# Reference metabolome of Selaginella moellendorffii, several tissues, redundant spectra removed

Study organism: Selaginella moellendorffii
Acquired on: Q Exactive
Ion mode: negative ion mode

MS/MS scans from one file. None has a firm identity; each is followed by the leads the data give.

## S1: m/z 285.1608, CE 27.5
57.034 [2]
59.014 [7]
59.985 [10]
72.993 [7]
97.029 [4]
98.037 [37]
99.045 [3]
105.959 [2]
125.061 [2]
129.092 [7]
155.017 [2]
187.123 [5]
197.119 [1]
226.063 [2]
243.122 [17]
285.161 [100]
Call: Best ion formula, uncertain: C17H21N2O2-. Confidence 0.76.
Fragment ions: 57.034: C3H5O-; 59.014: C2H3O2-; 97.029: C5H5O2- (loss of C12H16N2); 99.045: C5H7O2- (loss of C12H14N2); 125.061: C7H9O2- (loss of C10H12N2); 129.092: C7H13O2- (loss of C10H8N2); 285.161: precursor

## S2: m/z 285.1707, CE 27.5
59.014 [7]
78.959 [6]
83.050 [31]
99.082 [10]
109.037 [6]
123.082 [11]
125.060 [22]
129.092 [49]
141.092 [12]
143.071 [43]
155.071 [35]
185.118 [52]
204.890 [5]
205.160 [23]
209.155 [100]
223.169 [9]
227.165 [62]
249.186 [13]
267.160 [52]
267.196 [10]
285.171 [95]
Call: Ion C15H25O5-, likely [M-H]- of C15H26O5; structure open. Confidence 0.75.
Ranked candidates for C15H26O5 [M-H]-: 7% 6-oxopentadecanedioic acid, O=C(O)CCCCCCCCC(=O)CCCCC(=O)O; 4% 7-oxopentadecanedioic acid, O=C(O)CCCCCCCC(=O)CCCCCC(=O)O; 4% 4-oxopentadecanedioic acid, O=C(O)CCCCCCCCCCC(=O)CCC(=O)O; 3% CCCCCC(O)C(O)C1C2CC(O)C(CC(=O)O)C21; 82% other
Fragment ions: 59.014: C2H3O2-; 83.050: C5H7O-; 99.082: C6H11O- (loss of C9H14O4); 123.082: C8H11O- (loss of C7H14O4); 125.060: C7H9O2- (loss of C8H16O3); 129.092: C7H13O2- (loss of C8H12O3); 141.092: C8H13O2- (loss of C7H12O3); 143.071: C7H11O3- (loss of C8H14O2); 155.071: C8H11O3- (loss of C7H14O2); 185.118: C10H17O3- (loss of C5H8O2); 205.160: C14H21O- (loss of CH4O4); 209.155: C13H21O2- (loss of C2H4O3); 267.160: C15H23O4- (loss of H2O); 285.171: precursor

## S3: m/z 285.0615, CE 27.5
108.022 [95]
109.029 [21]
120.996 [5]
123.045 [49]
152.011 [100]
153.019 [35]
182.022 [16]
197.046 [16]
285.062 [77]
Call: [M-H]- of C12H14O8; a weak lead is O=C(O)c1cc(OC2OCC(O)C(O)C2O)ccc1O or something close to it. Likely class: Organooxygen compounds. Confidence 0.52.
Ranked candidates for C12H14O8 [M-H]-: 41% O=C(O)c1cc(OC2OCC(O)C(O)C2O)ccc1O; 4% 2,3-dihydroxybenzoic acid, O=C(O)c1cccc(OC2OCC(O)C(O)C2O)c1O; 55% other
Fragment ions: 108.022: C6H4O2-•; 109.029: C6H5O2- (loss of C6H8O6); 123.045: C7H7O2- (loss of C5H6O6); 152.011: C7H4O4-•; 153.019: C7H5O4- (loss of C5H8O4); 182.022: C8H6O5-•; 197.046: C9H9O5- (loss of C3H4O3); 285.062: precursor

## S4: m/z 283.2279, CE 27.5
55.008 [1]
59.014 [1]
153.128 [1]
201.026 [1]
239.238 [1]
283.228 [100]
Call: Ion C17H31O3-, likely [M-H]- of C17H32O3; structure open.

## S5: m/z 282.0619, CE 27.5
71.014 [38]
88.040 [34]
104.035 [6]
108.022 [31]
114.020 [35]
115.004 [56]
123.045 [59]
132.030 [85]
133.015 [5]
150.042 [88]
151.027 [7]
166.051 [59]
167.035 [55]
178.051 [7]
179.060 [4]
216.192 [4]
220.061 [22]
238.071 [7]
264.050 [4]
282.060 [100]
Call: Low-mass fragments fit 123.045 C7H7O2-, 115.004 C4H3O4-, 114.020 C4H4NO3-, 104.035 C3H6NO3-, 88.040 C3H6NO2-, 71.014 C3H3O2-.

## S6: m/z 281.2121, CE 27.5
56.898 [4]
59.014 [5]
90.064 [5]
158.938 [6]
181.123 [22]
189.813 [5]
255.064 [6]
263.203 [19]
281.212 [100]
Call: Neutral losses: H2O to 263.203. Ranked ion formulas (unconfirmed): C17H29O3-, score 0.95. Assuming C17H29O3-: fragments: 263.203 C17H27O2-, 181.123 C11H17O2-, 59.014 C2H3O2-.

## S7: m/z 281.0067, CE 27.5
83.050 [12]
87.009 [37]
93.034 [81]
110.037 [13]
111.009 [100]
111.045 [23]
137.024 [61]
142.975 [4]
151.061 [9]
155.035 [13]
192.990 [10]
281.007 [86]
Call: Ranked ion formulas (unconfirmed): C8H10O9P-, score 0.60; C11H9N2O3S2-, score 0.17. If right, neutral C8H11O9P, [M-H]-. Assuming C8H10O9P-: fragments: 192.990 C5H6O6P-, 155.035 C7H7O4-, 142.975 CH4O6P-, 137.024 C7H5O3-, 111.045 C6H7O2-, 111.009 C5H3O3-, 93.034 C6H5O-, 87.009 C3H3O3-, 83.050 C5H7O-.

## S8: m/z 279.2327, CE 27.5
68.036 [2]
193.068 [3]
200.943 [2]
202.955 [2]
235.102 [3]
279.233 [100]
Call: Best ion formula, uncertain: C18H31O2-.

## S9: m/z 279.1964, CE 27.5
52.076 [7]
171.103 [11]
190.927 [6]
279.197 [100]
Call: The ion is C17H27O3-.

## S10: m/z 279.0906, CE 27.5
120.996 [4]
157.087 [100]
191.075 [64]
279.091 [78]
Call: Ranked ion formulas (unconfirmed): C11H19O6S-, score 0.87. If right, neutral C11H20O6S, [M-H]-. Assuming C11H19O6S-: fragment formulas: 191.075 C8H15O3S-, 157.087 C8H13O3-, 120.996 C3H5O3S-.

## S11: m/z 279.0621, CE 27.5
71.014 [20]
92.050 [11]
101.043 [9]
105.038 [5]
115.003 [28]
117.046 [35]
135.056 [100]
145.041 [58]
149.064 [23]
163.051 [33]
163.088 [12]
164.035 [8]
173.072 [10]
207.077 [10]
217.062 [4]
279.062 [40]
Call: Likely 2-[(2-formamidobenzoyl)amino]butanedioic acid, O=CNc1ccccc1C(=O)NC(CC(=O)O)C(=O)O (C12H12N2O6, [M-H]-). Confidence 0.79.
Ranked candidates for C12H12N2O6 [M-H]-: 79% 2-[(2-formamidobenzoyl)amino]butanedioic acid, O=CNc1ccccc1C(=O)NC(CC(=O)O)C(=O)O; 21% other
Fragment ions: 71.014: C3H3O2-; 92.050: C6H6N- (loss of C6H5NO6); 115.003: C4H3O4- (piece *C(CC(=O)O)C(=O)O); 117.046: C7H5N2- (loss of C5H6O6); 135.056: C7H7N2O- (loss of C5H4O5); 145.041: C8H5N2O- (loss of C4H6O5); 163.051: C8H7N2O2- (piece *NC(=O)c1ccccc1NC=O); 163.088: C9H11N2O- (loss of C3O5); 164.035: C8H6NO3- (loss of C4H5NO3); 173.072: C10H9N2O- (loss of C2H2O5); 207.077: C10H11N2O3- (loss of C2O3); 217.062: C11H9N2O3- (loss of CH2O3); 279.062: precursor

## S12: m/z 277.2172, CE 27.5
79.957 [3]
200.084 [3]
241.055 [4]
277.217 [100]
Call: Best ion formula, uncertain: C18H29O2-.

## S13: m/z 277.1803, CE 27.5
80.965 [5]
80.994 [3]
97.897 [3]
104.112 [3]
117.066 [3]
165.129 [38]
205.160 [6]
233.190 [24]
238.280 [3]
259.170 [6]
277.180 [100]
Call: Neutral losses: H2O to 259.170, CO2 to 233.190. Low-mass fragments fit 165.129 C11H17O-.

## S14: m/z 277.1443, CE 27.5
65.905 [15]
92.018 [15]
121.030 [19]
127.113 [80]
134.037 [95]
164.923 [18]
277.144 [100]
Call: Ion C16H21O4-, likely [M-H]- of C16H22O4; structure open. Confidence 0.95.
Ranked candidates for C16H22O4 [M-H]-: 30% MEHP, CCCCC(CC)COC(=O)c1ccccc1C(=O)O; 11% Octyl hydrogen phthalate, CCCCCCCCOC(=O)c1ccccc1C(=O)O; 59% other
Fragment ions: 121.030: C7H5O2- (loss of C9H16O2); 127.113: C8H15O- (loss of C8H6O3); 134.037: C8H6O2-•; 277.144: precursor

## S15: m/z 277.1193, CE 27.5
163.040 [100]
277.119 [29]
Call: Best ion formula, uncertain: C14H17N2O4-. Confidence 0.62.
Fragment ions: 163.040: C9H7O3- (loss of C5H10N2O); 277.119: precursor

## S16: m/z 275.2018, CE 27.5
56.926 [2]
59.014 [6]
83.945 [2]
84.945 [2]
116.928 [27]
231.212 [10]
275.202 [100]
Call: The ion is C18H27O2-.

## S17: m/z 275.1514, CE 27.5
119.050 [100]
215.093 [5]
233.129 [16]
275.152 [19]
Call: Best ion formula, uncertain: C14H19N4O2-. Likely class: Cinnamic acids and derivatives. Confidence 0.72.
Fragment ions: 119.050: C8H7O- (loss of C6H12N4O); 233.129: C13H17N2O2- (loss of CH2N2); 275.152: precursor

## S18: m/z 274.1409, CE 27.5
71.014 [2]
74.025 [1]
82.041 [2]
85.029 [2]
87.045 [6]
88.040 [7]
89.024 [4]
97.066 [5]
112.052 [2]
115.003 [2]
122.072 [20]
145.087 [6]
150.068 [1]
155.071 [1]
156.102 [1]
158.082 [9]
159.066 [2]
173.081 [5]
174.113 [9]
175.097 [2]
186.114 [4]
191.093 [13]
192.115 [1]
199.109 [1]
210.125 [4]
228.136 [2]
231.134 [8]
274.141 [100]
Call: Best ion formula, uncertain: C11H20N3O5-. Confidence 0.82.
Fragment ions: 71.014: C3H3O2-; 74.025: C2H4NO2-; 82.041: C3H4N3- (loss of C8H16O5); 85.029: C4H5O2- (loss of C7H15N3O3); 87.045: C4H7O2- (loss of C7H13N3O3); 88.040: C3H6NO2- (loss of C8H14N2O3); 89.024: C3H5O3- (loss of C8H15N3O2); 97.066: C6H9O- (loss of C5H11N3O4); 112.052: C4H6N3O- (loss of C7H14O4); 115.003: C4H3O4- (loss of C7H17N3O); 122.072: C6H8N3- (loss of C5H12O5); 145.087: C7H13O3- (loss of C4H7N3O2); 150.068: C7H8N3O- (loss of C4H12O4); 155.071: C8H11O3- (loss of C3H9N3O2); 158.082: C7H12NO3- (loss of C4H8N2O2); 159.066: C7H11O4- (loss of C4H9N3O); 174.113: C8H16NO3- (loss of C3H4N2O2); 175.097: C8H15O4- (loss of C3H5N3O); 186.114: C9H16NO3- (loss of C2H4N2O2); 191.093: C8H15O5- (loss of C3H5N3); 192.115: C10H14N3O- (loss of CH6O4); 199.109: C9H15N2O3- (loss of C2H5NO2); 210.125: C10H16N3O2- (loss of CH2O2 + H2O); 228.136: C10H18N3O3- (loss of CH2O2); 274.141: precursor

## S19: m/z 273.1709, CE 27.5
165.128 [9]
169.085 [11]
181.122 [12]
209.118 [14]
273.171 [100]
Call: Ion C14H25O5-, likely [M-H]- of C14H26O5; structure open.
